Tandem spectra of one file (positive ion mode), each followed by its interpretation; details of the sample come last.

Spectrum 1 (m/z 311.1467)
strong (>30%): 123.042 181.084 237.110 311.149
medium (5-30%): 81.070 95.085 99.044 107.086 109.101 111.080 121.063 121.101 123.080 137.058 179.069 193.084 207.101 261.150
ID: Small ions: 123.080 C8H11O+, 121.101 C9H13+, 111.080 C7H11O+, 109.101 C8H13+, 107.086 C8H11+, 99.044 C5H7O2+, 95.085 C7H11+, 81.070 C6H9+. No confident formula. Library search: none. RT 9.2 min.

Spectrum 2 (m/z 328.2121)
strong (>30%): 139.039 [C7H7O3+] 181.050 199.060 [C9H11O5+]
medium (5-30%): 149.096 [C10H13O+] 209.117 [C12H17O3+] 293.176 [C17H25O4+ (loss of H2O + NH3)]
weak (<5%): 107.086 121.101 123.081 153.055 155.107 163.112 165.092 181.122 191.106 237.112 265.180 328.216
ID: Likely formula C17H26O5 ([M+NH4]+, ion C17H30NO5+). Estimated probability 0.87. RT 9.2 min.

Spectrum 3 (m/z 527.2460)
strong (>30%): 527.245 [precursor]
medium (5-30%): 101.060 [C5H9O2+] 111.044 [C6H7O2+] 123.042 [C5H8NaO2+] 129.055 [C6H9O3+] 169.047 [C6H10NaO4+] 209.078 [C9H14NaO4+] 241.105 [C10H18NaO5+] 269.100 [C11H18NaO6+] 281.137 [C13H22NaO5+] 309.131 [C14H22NaO6+] 427.194 [C19H32NaO9+] 467.224 [C22H36NaO9+ (loss of C2H4O2)]
weak (<5%): 169.085 [C9H13O3+] 187.096 [C9H15O4+] 259.154 [C13H23O5+] 283.115 [C12H20NaO6+] 287.148
ID: Likely formula C24H40O11 ([M+Na]+, ion C24H40NaO11+). Another ion of the same compound would help confirm this. Estimated probability 0.84. RT 9.2 min.

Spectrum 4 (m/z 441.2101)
strong (>30%): 123.042 [C5H8NaO2+] 137.057 [C6H10NaO2+] 237.110 [C11H18NaO4+]
medium (5-30%): 95.086 [C7H11+] 113.060 [C6H9O2+] 121.063 [C6H10NaO+] 123.080 [C8H11O+] 165.052 [C7H10NaO3+] 177.089 [C9H14NaO2+] 179.068 [C8H12NaO3+] 181.084 [C8H14NaO3+] 193.084 [C9H14NaO3+] 195.099 [C9H16NaO3+] 197.078 [C8H14NaO4+] 211.094 [C9H16NaO4+] 251.127 [C14H19O4+] 253.105 [C11H18NaO5+] 311.147 [C14H24NaO6+]
ID: Likely formula C20H34O9 ([M+Na]+, ion C20H34NaO9+). Estimated probability 0.85. RT 9.2 min.

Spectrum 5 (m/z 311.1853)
strong (>30%): 209.117 [C12H17O3+] 237.112 [C13H17O4+ (loss of C4H10O)]
medium (5-30%): 153.055 [C8H9O3+] 255.123 [C13H19O5+ (loss of C4H8)] 293.175 [C17H25O4+ (loss of H2O)] 311.185 [precursor]
weak (<5%): 97.065 111.044 [C6H7O2+] 123.042 123.081 125.060 163.112 181.050 [C9H9O4+] 181.083 181.122 191.107 [C12H15O2+] 219.101 253.141
ID: Likely formula C17H26O5 ([M+H]+, ion C17H27O5+). Estimated probability 0.83. RT 9.3 min.

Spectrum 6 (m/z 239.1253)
strong (>30%): 151.112 [C10H15O+ (loss of CH5NaO3)] 179.107 [C11H15O2+ (loss of H5NaO2)] 207.102 239.126 [precursor]
medium (5-30%): 83.086 [C6H11+] 123.080 [C8H11O+] 165.091 [C10H13O2+ (loss of CH7NaO2)]
weak (<5%): 81.070 89.060 109.028 109.065 109.101 119.086 121.101 123.117 133.101 137.096 183.102
ID: Likely formula C11H20O4 ([M+Na]+, ion C11H20NaO4+). This scan alone may not settle the call. Estimated probability 0.87. RT 9.3 min.

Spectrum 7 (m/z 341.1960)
strong (>30%): 179.107 [C11H15O2+] 207.102 [C12H15O3+] 239.128 [C13H19O4+]
medium (5-30%): 151.112 [C10H15O+]
weak (<5%): 109.101 123.042 123.080 136.039 137.058 137.096 165.091 176.107 192.065 193.084 209.079 237.107 238.106 256.121
ID: Best ion formula, uncertain: C18H29O6+. Estimated probability 0.57. RT 9.3 min.

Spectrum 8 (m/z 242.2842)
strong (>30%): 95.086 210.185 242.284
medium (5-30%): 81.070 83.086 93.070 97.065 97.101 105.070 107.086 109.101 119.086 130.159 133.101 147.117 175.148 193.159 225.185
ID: Best ion formula, uncertain: C16H36N+. RT 9.4 min.

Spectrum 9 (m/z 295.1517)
strong (>30%): 295.151 [precursor]
medium (5-30%): 90.977 123.042 [C5H8NaO2+] 179.068 [C8H12NaO3+] 195.099 [C9H16NaO3+] 237.110 [C11H18NaO4+ (loss of C3H6O)]
weak (<5%): 95.085 [C7H11+] 107.086 [C8H11+] 109.101 [C8H13+] 121.101 [C9H13+] 123.080 [C8H11O+] 133.101 [C10H13+] 135.117 [C10H15+] 158.964 179.105 [C9H16NaO2+] 207.100 [C10H16NaO3+ (loss of C4H8O2)] 235.095 [C11H16NaO4+ (loss of C3H8O)] 263.164
ID: Best ion formula, uncertain: C14H24NaO5+. Estimated probability 0.58. RT 9.4 min.

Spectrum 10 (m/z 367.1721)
strong (>30%): 121.062 [C6H10NaO+] 123.042 [C5H8NaO2+] 137.057 [C6H10NaO2+] 237.110 [C11H18NaO4+]
medium (5-30%): 95.085 [C7H11+] 107.086 [C8H11+] 116.053 121.101 [C9H13+] 123.080 [C8H11O+] 125.021 [C4H6NaO3+] 148.025 164.081 165.052 [C7H10NaO3+] 179.068 [C8H12NaO3+] 181.085 [C10H13O3+] 193.084 [C9H14NaO3+] 209.079 [C9H14NaO4+] 293.137 [C14H22NaO5+ (loss of C3H6O2)]
ID: Likely formula C17H28O7 ([M+Na]+, ion C17H28NaO7+). Estimated probability 0.81. RT 9.4 min.

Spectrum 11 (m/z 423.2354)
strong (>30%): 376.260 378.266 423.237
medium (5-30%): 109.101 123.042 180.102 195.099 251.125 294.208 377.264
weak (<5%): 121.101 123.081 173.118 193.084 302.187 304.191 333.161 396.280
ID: Likely formula C21H36O7 ([M+Na]+, ion C21H36NaO7+). Much of the strong signal is not assigned to this ion. RT 9.4 min.

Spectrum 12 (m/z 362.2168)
strong (>30%): 102.091 120.102
medium (5-30%): 75.044 [C3H7O2+] 88.076 97.065 [C6H9O+] 99.044 [C5H7O2+] 132.102 318.300
weak (<5%): 85.101 [C6H13+] 101.060 111.080 113.060 [C6H9O2+] 114.092 123.081
ID: Ion formula C17H32NO7+; adduct and structure open. This scan alone may not settle the call. Estimated probability 0.93. RT 9.4 min.

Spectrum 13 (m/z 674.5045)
strong (>30%): 117.091 [C6H13O2+] 175.133 [C9H19O3+]
medium (5-30%): 115.075 [C6H11O2+] 233.175 [C12H25O4+]
weak (<5%): 87.044 97.065 99.080 [C6H11O+] 101.096 [C6H13O+] 103.039 135.101 153.128 157.122 185.154 237.113 291.217 349.259 447.348 515.922
ID: [M+NH4]+ of C33H68O12, probably PPG (11), CC(O)COC(C)COC(C)COC(C)COC(C)COC(C)COC(C)COC(C)COC(C)COC(C)COC(C)CO. Likely class: Organooxygen compounds. Estimated probability 0.71. RT 9.6 min.
Ranked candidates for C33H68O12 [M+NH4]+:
PPG (11), CC(O)COC(C)COC(C)COC(C)COC(C)COC(C)COC(C)COC(C)COC(C)COC(C)COC(C)CO (71%)
something else (29%)

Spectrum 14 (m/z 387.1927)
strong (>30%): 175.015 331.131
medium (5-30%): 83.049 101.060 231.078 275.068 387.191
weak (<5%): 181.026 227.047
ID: Mass differences fit C4H8 to 331.131. Small ions: 101.060 C5H9O2+, 83.049 C5H7O+. Tentative formulas, best first: C19H32O6P+ (100% of fragment height). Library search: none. RT 9.6 min.

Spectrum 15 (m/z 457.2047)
strong (>30%): 121.062 [C6H10NaO+] 123.042 [C5H8NaO2+] 137.057 [C6H10NaO2+]
medium (5-30%): 97.065 [C6H9O+] 107.086 [C8H11+] 123.080 [C8H11O+] 164.081 165.052 [C7H10NaO3+] 179.068 [C8H12NaO3+] 181.084 [C8H14NaO3+] 193.084 [C9H14NaO3+] 195.099 [C9H16NaO3+] 197.079 [C8H14NaO4+] 237.110 [C11H18NaO4+] 253.104 [C11H18NaO5+] 267.121 [C12H20NaO5+] 327.141 [C14H24NaO7+] 457.203 [precursor]
ID: Likely formula C20H34O10 ([M+Na]+, ion C20H34NaO10+). Estimated probability 0.87. RT 9.7 min.

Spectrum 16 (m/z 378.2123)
strong (>30%): 85.065 [C5H9O+] 95.085 [C7H11+] 97.065 [C6H9O+] 99.044 [C5H7O2+] 101.060 [C5H9O2+] 113.060 [C6H9O2+] 115.075 [C6H11O2+] 123.080 [C8H11O+] 141.091 [C8H13O2+]
medium (5-30%): 79.054 [C6H7+] 81.070 [C6H9+] 83.049 [C5H7O+] 85.029 [C4H5O2+] 93.070 [C7H9+] 95.049 [C6H7O+] 111.080 [C7H11O+] 131.070 [C6H11O3+] 142.099
ID: Best ion formula, uncertain: C17H32NO8+. Estimated probability 0.80. RT 9.7 min.

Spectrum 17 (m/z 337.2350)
strong (>30%): 337.235 [precursor]
medium (5-30%): 95.085 [C7H11+] 109.101 [C8H13+] 123.042 [C5H8NaO2+] 123.080 [C8H11O+] 279.121
weak (<5%): 81.070 [C6H9+] 97.065 [C6H9O+] 107.086 [C8H11+] 109.065 [C7H9O+] 119.086 [C9H11+] 121.101 [C9H13+] 137.096 [C9H13O+] 147.117 [C11H15+] 159.117 [C12H15+] 193.083 [C9H14NaO3+] 235.130 [C12H20NaO3+] 279.154
ID: Likely formula C18H34O4 ([M+Na]+, ion C18H34NaO4+). This scan alone may not settle the call. Estimated probability 0.84. RT 9.7 min.

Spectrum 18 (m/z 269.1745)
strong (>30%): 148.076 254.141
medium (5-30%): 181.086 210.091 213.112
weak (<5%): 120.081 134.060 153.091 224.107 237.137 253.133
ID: Mass differences fit C4H8 to 213.112. No confident formula. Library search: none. RT 9.8 min.

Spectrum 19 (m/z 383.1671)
strong (>30%): 121.062 [C6H10NaO+] 123.042 [C5H8NaO2+] 135.078 [C7H12NaO+] 137.057 [C6H10NaO2+]
medium (5-30%): 95.086 [C7H11+] 97.065 [C6H9O+] 123.080 [C8H11O+] 151.073 [C7H12NaO2+] 163.073 [C8H12NaO2+] 164.081 165.052 [C7H10NaO3+] 178.096 179.068 [C8H12NaO3+] 193.084 [C9H14NaO3+] 209.078 [C9H14NaO4+] 237.110 [C11H18NaO4+] 253.105 [C11H18NaO5+] 383.170 [precursor]
ID: Likely formula C17H28O8 ([M+Na]+, ion C17H28NaO8+). Estimated probability 0.81. RT 9.8 min.

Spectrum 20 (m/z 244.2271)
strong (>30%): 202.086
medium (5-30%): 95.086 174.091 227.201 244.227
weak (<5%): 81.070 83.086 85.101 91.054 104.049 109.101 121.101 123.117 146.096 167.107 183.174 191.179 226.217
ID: Ion formula C14H30NO2+; adduct and structure open. This scan alone may not settle the call. Much of the strong signal is not assigned to this ion. RT 9.8 min.

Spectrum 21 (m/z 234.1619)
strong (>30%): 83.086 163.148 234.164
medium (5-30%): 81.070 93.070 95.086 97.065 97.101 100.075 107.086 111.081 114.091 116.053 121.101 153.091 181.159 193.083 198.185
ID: Mass differences fit HCl to 198.185. Small ions: 163.148 C12H19+, 121.101 C9H13+, 114.091 C6H12NO+, 111.081 C7H11O+, 107.086 C8H11+, 100.075 C5H10NO+, 97.101 C7H13+, 97.065 C6H9O+, 95.086 C7H11+, 93.070 C7H9+, 83.086 C6H11+, 81.070 C6H9+. No confident formula. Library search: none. RT 9.8 min.

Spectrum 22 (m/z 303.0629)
strong (>30%): 85.065 [C5H9O+] 88.022 [C3H6NS+] 95.085 [C7H11+] 113.060 114.063 116.053 [C5H10NS+] 131.070 303.063 [precursor]
medium (5-30%): 81.070 [C6H9+] 95.049 [C6H7O+] 96.089 97.065 [C6H9O+] 109.101 [C8H13+] 119.086 [C9H11+] 121.101 [C9H13+] 132.074 285.185 286.210
ID: Likely formula C10H20N2OS3 ([M+Na]+, ion C10H20N2NaOS3+). Another ion of the same compound would help confirm this. Estimated probability 0.90. RT 9.9 min.

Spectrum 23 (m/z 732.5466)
strong (>30%): 117.091 [C6H13O2+] 175.133 [C9H19O3+]
medium (5-30%): 97.065 [C6H9O+] 115.075 [C6H11O2+] 233.174 [C12H25O4+] 343.132 344.135 664.276
weak (<5%): 99.044 99.080 [C6H11O+] 101.096 291.219 447.350
ID: [M+NH4]+ of C36H74O13, probably PPG (12), CC(O)COC(C)COC(C)COC(C)COC(C)COC(C)COC(C)COC(C)COC(C)COC(C)COC(C)COC(C)CO. Likely class: Organooxygen compounds. Estimated probability 0.88. RT 9.9 min.
Ranked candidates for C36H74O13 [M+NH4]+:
PPG (12), CC(O)COC(C)COC(C)COC(C)COC(C)COC(C)COC(C)COC(C)COC(C)COC(C)COC(C)COC(C)CO (88%)
something else (12%)

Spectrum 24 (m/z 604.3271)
strong (>30%): 135.080 [C9H11O+]
medium (5-30%): 107.049 [C7H7O+] 209.117 [C12H17O3+] 419.222 [C27H31O4+] 493.258 [C30H37O6+] 532.240
weak (<5%): 89.060 95.049 97.065 99.044 123.080 173.096 325.179 456.193 530.227 531.237 543.233 557.248
ID: [M+NH4]+ of C36H42O7, probably CC(C)(c1ccc(O)cc1)c1ccc(OCC(O)COc2ccc(C(C)(C)c3ccc(OCC(O)CO)cc3)cc2)cc1. Likely class: Benzene and substituted derivatives. Estimated probability 0.74. RT 10.0 min.
Ranked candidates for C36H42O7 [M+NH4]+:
CC(C)(c1ccc(O)cc1)c1ccc(OCC(O)COc2ccc(C(C)(C)c3ccc(OCC(O)CO)cc3)cc2)cc1 (74%)
CC(C)(c1ccc(OCC(O)CO)cc1)c1ccc(Oc2ccc(C(C)(C)c3ccc(OCC(O)CO)cc3)cc2)cc1 (4%)
something else (22%)

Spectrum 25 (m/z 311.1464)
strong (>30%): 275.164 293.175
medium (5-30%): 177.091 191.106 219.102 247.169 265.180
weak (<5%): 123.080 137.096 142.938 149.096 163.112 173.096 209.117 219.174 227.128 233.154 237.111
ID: Best ion formula, uncertain: C14H24NaO6+. This scan alone may not settle the call. Much of the strong signal is not assigned to this ion. RT 10.0 min.

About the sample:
Source given for the study: environmental samples
Acquired on: Q Exactive
Study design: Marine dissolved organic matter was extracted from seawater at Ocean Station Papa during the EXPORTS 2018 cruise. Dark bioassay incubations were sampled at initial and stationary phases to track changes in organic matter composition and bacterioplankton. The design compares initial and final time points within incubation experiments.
Run details: extract: PPL solid-phase extraction, methanol eluate; setting: dark incubation experiment; material: seawater dissolved organic matter extract
Title: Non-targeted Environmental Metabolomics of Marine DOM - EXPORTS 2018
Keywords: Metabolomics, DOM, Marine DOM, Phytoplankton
